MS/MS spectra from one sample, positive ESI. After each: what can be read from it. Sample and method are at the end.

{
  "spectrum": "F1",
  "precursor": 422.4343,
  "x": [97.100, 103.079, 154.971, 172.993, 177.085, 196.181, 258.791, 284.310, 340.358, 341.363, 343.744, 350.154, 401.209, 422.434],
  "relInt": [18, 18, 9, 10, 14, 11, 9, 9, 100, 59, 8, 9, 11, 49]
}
Ion C28H56NO+, likely [M+H]+ of C28H55NO; structure open. This scan alone may not settle the call. Retention 9.9 min.
Possible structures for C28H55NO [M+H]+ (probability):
0.28 N-cyclohexyldocosanamide, CCCCCCCCCCCCCCCCCCCCCC(=O)NC1CCCCC1
0.72 not listed
Peak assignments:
97.100 = C7H13+
340.358 = C22H46NO+
422.434 = precursor

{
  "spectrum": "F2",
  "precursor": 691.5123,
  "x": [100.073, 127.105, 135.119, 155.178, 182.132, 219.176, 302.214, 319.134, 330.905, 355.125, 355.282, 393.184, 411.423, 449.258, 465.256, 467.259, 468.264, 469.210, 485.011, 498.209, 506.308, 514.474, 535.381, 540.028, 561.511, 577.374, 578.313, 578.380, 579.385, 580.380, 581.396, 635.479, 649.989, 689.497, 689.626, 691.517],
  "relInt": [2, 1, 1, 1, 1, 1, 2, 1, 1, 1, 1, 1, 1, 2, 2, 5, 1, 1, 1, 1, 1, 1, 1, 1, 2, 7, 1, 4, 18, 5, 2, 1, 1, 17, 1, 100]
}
Tentative composition C39H72NaO8+. Another ion of the same compound would help confirm this. Retention 10.0 min.
Peak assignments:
155.178 = C11H23+
467.259 = C23H40NaO8+
561.511 = C33H69O6+
577.374 = C31H54NaO8+
579.385 = C31H56NaO8+
581.396 = C31H58NaO8+
635.479 = C36H68NaO7+
691.517 = precursor

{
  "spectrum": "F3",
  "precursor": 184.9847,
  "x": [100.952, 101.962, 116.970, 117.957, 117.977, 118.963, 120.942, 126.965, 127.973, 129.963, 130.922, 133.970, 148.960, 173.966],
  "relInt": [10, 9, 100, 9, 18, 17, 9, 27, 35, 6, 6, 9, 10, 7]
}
Reads as inorganic or metal-containing ion. Retention 10.3 min.

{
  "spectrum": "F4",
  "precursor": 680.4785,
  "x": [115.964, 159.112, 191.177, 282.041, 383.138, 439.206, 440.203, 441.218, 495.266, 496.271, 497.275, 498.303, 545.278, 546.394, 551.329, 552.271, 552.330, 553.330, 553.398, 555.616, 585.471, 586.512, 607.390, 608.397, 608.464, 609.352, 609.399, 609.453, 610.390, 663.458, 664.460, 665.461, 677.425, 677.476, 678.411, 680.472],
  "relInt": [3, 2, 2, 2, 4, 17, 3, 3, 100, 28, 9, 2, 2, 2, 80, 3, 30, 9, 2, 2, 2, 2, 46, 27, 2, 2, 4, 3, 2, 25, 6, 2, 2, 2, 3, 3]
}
[M+NH4]+ of C42H63O4P, probably Tris(2,4-di-tert-butylphenyl)phosphate, CC(C)(C)c1ccc(OP(=O)(Oc2ccc(C(C)(C)C)cc2C(C)(C)C)Oc2ccc(C(C)(C)C)cc2C(C)(C)C)c(C(C)(C)C)c1. Class: Organic phosphoric acids and derivatives. Retention 10.4 min.
Possible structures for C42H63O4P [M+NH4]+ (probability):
0.79 Tris(2,4-di-tert-butylphenyl)phosphate, CC(C)(C)c1ccc(OP(=O)(Oc2ccc(C(C)(C)C)cc2C(C)(C)C)Oc2ccc(C(C)(C)C)cc2C(C)(C)C)c(C(C)(C)C)c1
0.21 not listed
Peak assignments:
439.206 = C26H32O4P+
495.266 = C30H40O4P+
551.329 = C34H48O4P+
607.390 = C38H56O4P+
663.458 = C42H64O4P+
680.472 = precursor

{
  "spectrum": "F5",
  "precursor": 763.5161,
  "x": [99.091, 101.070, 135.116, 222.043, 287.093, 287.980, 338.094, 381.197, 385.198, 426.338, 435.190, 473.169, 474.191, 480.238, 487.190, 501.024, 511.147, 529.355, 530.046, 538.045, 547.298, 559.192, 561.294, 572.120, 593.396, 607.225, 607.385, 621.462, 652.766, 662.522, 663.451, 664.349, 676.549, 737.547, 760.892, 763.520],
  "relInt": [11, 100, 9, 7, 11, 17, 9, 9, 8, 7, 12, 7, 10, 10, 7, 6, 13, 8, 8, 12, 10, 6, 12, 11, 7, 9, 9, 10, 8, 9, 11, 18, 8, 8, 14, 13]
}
Low-mass fragments fit 101.070 C4H9N2O+, 99.091 C5H11N2+. Retention 10.4 min.

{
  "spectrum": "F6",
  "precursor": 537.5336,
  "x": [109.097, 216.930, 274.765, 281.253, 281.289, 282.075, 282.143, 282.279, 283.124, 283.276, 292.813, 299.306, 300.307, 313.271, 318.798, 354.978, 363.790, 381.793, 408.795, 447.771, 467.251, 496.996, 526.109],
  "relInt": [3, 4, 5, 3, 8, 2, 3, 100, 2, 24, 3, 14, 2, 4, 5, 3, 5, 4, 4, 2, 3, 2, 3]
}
Ion C34H69N2O2+, likely [M+H]+ of C34H68N2O2; structure open. This scan alone may not settle the call. Retention 10.4 min.
Possible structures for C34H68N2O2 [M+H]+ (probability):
0.45 N-[2-(hexadecanoylamino)ethyl]hexadecanamide, CCCCCCCCCCCCCCCC(=O)NCCNC(=O)CCCCCCCCCCCCCCC
0.55 not listed
Peak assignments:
282.279 = C18H36NO+
283.276 = C17H35N2O+
299.306 = C18H39N2O+

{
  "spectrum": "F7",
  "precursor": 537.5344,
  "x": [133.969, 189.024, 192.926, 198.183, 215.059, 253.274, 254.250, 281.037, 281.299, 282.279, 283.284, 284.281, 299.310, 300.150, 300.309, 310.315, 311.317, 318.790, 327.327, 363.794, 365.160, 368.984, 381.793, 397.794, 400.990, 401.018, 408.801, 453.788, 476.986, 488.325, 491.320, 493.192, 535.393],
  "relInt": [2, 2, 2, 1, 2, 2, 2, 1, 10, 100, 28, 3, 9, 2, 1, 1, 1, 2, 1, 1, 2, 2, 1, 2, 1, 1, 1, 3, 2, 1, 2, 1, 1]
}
Tentatively N-[2-(hexadecanoylamino)ethyl]hexadecanamide, CCCCCCCCCCCCCCCC(=O)NCCNC(=O)CCCCCCCCCCCCCCC or a related isomer (C34H68N2O2, [M+H]+). Class: Fatty Acyls. This scan alone may not settle the call. Retention 10.4 min.
Possible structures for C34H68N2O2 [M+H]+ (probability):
0.59 N-[2-(hexadecanoylamino)ethyl]hexadecanamide, CCCCCCCCCCCCCCCC(=O)NCCNC(=O)CCCCCCCCCCCCCCC
0.41 not listed
Peak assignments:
282.279 = C18H36NO+

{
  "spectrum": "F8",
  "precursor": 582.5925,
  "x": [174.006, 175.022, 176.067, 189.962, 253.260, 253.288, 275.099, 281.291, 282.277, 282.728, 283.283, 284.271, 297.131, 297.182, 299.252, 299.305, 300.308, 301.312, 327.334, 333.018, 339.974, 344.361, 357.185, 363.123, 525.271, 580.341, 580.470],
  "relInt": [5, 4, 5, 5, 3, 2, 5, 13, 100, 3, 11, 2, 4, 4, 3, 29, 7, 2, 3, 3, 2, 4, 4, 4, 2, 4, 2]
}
Tentatively N-[2-(hexadecanoylamino)ethyl]octadecanamide, CCCCCCCCCCCCCCCCCC(=O)NCCNC(=O)CCCCCCCCCCCCCCC or a related isomer (C36H72N2O2, [M+NH4]+). This scan alone may not settle the call. Retention 10.5 min.
Possible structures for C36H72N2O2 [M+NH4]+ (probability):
0.67 N-[2-(hexadecanoylamino)ethyl]octadecanamide, CCCCCCCCCCCCCCCCCC(=O)NCCNC(=O)CCCCCCCCCCCCCCC
0.33 not listed
Peak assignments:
282.277 = C18H36NO+
299.305 = C18H39N2O+
344.361 = C20H46N3O+

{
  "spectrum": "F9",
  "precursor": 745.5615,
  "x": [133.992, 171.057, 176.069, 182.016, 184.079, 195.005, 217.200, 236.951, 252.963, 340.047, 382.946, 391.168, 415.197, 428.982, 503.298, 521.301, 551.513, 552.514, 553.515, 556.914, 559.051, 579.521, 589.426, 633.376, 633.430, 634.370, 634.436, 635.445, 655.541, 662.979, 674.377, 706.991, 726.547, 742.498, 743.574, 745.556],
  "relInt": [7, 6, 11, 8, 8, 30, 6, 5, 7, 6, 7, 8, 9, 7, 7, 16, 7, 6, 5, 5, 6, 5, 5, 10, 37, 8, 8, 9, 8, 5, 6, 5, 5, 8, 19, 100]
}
Tentative composition C45H77O8+. Retention 11.0 min.

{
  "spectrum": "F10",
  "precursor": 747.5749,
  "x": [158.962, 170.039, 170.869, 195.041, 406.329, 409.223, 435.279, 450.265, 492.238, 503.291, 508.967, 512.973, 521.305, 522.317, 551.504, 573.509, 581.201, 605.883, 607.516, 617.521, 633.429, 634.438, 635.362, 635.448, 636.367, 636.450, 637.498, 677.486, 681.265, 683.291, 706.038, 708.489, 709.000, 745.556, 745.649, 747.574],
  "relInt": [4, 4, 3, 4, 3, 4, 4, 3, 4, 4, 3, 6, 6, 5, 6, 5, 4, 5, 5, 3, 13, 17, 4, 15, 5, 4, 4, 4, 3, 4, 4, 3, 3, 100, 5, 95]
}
Ranked ion formulas (unconfirmed): C43H80NaO8+ 0.10. Retention 11.1 min.

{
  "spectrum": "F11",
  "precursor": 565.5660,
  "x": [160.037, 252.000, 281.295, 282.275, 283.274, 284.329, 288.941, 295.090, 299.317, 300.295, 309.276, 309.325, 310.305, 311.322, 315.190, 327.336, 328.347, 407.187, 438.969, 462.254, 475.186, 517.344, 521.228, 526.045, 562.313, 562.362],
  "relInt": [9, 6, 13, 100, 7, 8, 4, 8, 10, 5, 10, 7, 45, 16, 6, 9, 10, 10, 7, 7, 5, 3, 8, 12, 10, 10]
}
Composition C36H73N2O2+; not identified further. This scan alone may not settle the call. Some main peaks are unassigned, so the spectrum may be mixed. Retention 11.4 min.

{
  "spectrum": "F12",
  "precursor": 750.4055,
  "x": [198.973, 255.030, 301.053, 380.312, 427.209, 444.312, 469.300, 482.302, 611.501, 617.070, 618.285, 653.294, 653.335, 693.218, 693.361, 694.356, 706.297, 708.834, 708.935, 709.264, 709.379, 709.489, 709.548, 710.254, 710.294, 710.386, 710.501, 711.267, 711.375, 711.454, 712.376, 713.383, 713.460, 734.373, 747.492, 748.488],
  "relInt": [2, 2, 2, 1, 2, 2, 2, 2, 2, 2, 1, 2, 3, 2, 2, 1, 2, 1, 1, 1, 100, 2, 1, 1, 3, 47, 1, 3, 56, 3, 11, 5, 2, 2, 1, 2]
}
Ranked ion formulas (unconfirmed): C39H60NO13+ 0.17. Retention 11.6 min.

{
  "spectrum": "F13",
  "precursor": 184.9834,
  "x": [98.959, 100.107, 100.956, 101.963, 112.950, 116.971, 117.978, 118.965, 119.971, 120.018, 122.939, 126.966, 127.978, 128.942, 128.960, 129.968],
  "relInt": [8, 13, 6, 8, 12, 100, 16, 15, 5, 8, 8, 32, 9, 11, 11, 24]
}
Reads as inorganic or metal-containing ion. Retention 11.7 min.

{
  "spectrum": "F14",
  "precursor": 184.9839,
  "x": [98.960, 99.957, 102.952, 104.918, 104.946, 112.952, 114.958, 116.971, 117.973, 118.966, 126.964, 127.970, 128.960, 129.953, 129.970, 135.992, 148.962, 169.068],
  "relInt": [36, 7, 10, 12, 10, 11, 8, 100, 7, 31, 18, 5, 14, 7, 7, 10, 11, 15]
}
Reads as inorganic or metal-containing ion. Retention 11.9 min.

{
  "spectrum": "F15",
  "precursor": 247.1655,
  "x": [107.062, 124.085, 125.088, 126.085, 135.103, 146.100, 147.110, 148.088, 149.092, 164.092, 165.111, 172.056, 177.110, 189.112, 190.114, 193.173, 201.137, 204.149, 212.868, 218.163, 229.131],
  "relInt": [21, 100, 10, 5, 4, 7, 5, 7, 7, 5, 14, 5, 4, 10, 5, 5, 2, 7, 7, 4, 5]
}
Composition C12H19N6+; not identified further. This scan alone may not settle the call. Retention 12.3 min.
Peak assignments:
124.085 = C6H10N3+
148.088 = C8H10N3+
164.092 = C7H10N5+
189.112 = C10H13N4+

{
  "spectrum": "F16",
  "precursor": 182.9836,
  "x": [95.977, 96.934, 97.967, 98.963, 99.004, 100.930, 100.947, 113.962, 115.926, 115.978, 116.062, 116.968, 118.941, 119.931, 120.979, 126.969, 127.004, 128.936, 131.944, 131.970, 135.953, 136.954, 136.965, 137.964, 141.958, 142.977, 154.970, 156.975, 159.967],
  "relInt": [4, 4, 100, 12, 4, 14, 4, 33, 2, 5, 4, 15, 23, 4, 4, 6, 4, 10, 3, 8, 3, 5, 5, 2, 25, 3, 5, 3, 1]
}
Reads as inorganic or metal-containing ion. Retention 12.6 min.

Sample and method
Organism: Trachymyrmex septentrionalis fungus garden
Instrument: maXis
Method: C18 UHPLC, maXis Q-TOF ESI
Material: fungus garden
Extract: DCM:MeOH 2:1
Project: 20180213 NSF FGA metadata MassIVE
MassIVE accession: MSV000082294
